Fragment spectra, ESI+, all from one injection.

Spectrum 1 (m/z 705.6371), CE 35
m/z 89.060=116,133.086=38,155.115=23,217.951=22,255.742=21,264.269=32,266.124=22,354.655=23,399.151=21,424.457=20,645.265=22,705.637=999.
By mass alone: 89.060 C4H9O2+. The spectrum may be mixed. Retention time: 9.5 min.

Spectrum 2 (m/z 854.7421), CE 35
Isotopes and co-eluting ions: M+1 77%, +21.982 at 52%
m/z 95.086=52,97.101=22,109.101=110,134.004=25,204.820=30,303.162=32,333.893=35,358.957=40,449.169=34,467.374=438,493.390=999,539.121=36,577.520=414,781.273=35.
By mass alone: 109.101 C8H13+, 95.086 C7H11+. Retention time: 9.5 min.

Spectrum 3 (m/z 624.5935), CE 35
m/z 81.070=89 "C6H9+",83.086=70 "C6H11+",85.101=103 "C6H13+",87.044=81 "C4H7O2+",89.060=644,90.063=55,95.086=67 "C7H11+",97.101=55 "C7H13+",124.081=59,131.070=58 "C6H11O3+",133.086=391,140.066=40,148.940=40,162.201=37,172.977=38,177.112=162,187.169=48 "C11H23O2+",199.125=44,221.139=89,234.066=40,284.259=63 "C17H34NO2+",322.347=250 "C22H44N+",322.959=40,340.357=165 "C22H46NO+",362.154=41,460.435=45 "C27H58NO4+ loss of C12H20",588.575=114,606.582=999 "C39H76NO3+ loss of H2O",624.591=222 "precursor".
Tentatively the lipid Cer 39:1;O3 (C39H77NO4, [M+H]+). Estimated probability 0.92. The spectrum may be mixed. Retention time: 9.4 min.

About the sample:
Sample origin: Homo sapiens
Mass spectrometer: Obitrap ID-X Tribrid
Run details: clinical group: deceased body donor; method: reversed-phase C18, positive ESI, lipidomics; material: tibial bone; time: 834 days post-mortem; decomposition stage: Skeletonised
Study: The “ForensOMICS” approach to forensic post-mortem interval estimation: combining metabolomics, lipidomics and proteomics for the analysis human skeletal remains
